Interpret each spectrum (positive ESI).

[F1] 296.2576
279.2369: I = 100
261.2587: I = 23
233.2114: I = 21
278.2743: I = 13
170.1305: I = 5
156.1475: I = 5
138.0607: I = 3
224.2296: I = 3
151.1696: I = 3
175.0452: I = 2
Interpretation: Composition C18H34NO2+; not identified further. This scan alone may not settle the call. Much of the strong signal is not assigned to this ion. RT 13.7 min.

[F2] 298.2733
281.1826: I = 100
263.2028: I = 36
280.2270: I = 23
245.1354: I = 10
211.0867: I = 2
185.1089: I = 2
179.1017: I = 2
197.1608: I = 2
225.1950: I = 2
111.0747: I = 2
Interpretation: Ion formula probably C18H36NO2+. This scan alone may not settle the call. Much of the strong signal is not assigned to this ion. RT 15.6 min.

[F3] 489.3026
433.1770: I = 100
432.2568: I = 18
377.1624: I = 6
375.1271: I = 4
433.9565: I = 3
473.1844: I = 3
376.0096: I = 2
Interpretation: Ion formula probably C29H44O4P+. The selected precursor is its M+2 isotope peak. RT 14.5 min.

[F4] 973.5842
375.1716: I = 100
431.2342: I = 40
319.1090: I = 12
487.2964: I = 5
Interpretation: Ion formula probably C58H87O8P2+. (p = 0.83). RT 15.3 min.
Peak assignments: 319.1090 C17H20O4P+ | 375.1716 C21H28O4P+ | 431.2342 C25H36O4P+
Chance of each structure for C29H43O4P [2M+H]+: CC(C)(C)c1cc2c(c(C(C)(C)C)c1)OP(=O)(O)Oc1c(cc(C(C)(C)C)cc1C(C)(C)C)C2, p=0.30 | none of these, p=0.70

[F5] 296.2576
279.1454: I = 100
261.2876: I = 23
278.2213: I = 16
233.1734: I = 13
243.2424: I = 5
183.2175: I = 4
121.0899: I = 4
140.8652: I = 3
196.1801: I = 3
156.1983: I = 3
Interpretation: Ion formula probably C18H34NO2+. Much of the strong signal is not assigned to this ion. RT 15.0 min.

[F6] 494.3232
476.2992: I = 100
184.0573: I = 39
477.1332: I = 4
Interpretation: Ion formula probably C24H49NO7P+. Much of the strong signal is not assigned to this ion. RT 14.5 min.

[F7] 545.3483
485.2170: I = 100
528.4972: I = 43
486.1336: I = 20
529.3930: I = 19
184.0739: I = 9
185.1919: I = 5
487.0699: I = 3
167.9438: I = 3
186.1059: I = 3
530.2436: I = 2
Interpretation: Ion formula probably C31H50N2O4P+. This ion alone may not settle the call. Much of the strong signal is not assigned to this ion. RT 15.3 min.

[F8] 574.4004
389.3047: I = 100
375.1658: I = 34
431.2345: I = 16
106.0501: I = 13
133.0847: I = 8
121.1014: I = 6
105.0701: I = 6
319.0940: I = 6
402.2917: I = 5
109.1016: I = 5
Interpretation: Low-mass fragments fit 121.1014 C9H13+, 109.1016 C8H13+, 106.0501 C3H8NO3+, 105.0701 C8H9+. RT 15.5 min.

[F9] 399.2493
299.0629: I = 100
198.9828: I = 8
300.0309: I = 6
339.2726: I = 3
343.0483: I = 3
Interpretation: Composition C18H40O7P+; not identified further. This scan alone may not settle the call. Much of the strong signal is not assigned to this ion. RT 13.6 min.

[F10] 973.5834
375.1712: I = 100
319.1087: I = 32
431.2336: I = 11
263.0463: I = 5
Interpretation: Ion formula probably C58H87O8P2+. (p = 0.83). RT 13.6 min.
Peak assignments: 263.0463 C13H12O4P+ | 319.1087 C17H20O4P+ | 375.1712 C21H28O4P+
Chance of each structure for C29H43O4P [2M+H]+: CC(C)(C)c1cc2c(c(C(C)(C)C)c1)OP(=O)(O)Oc1c(cc(C(C)(C)C)cc1C(C)(C)C)C2, p=0.30 | none of these, p=0.70

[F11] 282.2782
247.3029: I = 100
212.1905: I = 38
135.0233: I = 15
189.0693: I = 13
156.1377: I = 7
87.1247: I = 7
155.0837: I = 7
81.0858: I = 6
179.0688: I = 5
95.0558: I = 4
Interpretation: Ion formula probably C18H36NO+. Much of the strong signal is not assigned to this ion. RT 14.5 min.

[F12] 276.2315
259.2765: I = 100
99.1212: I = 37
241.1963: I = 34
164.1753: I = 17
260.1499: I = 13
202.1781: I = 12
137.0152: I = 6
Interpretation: Composition C18H30NO+; not identified further. This scan alone may not settle the call. Much of the strong signal is not assigned to this ion. RT 14.6 min.

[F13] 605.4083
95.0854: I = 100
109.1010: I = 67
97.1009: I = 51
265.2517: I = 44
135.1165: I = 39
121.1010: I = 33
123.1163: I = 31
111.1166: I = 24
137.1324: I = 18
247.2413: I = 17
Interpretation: Low-mass fragments fit 137.1324 C10H17+, 135.1165 C10H15+, 123.1163 C9H15+, 121.1010 C9H13+, 111.1166 C8H15+, 109.1010 C8H13+, 97.1009 C7H13+, 95.0854 C7H11+. Ranked ion formulas (unconfirmed): C41H53N2O2+ 0.15. RT 13.4 min.

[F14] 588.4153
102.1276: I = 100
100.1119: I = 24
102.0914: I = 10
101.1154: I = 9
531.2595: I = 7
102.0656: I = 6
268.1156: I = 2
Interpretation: Low-mass fragments fit 102.1276 C6H16N+, 102.0914 C5H12NO+, 102.0656 C3H8N3O+, 100.1119 C6H14N+. RT 14.0 min.

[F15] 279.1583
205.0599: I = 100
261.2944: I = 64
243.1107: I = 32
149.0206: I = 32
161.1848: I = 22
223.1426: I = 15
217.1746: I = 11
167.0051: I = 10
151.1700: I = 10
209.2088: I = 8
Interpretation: Composition C16H23O4+; not identified further. This scan alone may not settle the call. Much of the strong signal is not assigned to this ion. RT 13.8 min.

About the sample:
Source: Mus musculus
Acquired on: LTQ Orbitrap Velos
This injection: treatment: wild-type West Nile virus; strain: C57BL/6J; method: LC-MS/MS lipidomics, positive mode, C18 150 mm; extract: MPLEx chloroform/methanol, lipid phase; time: 2 days; material: brain cortex
Study: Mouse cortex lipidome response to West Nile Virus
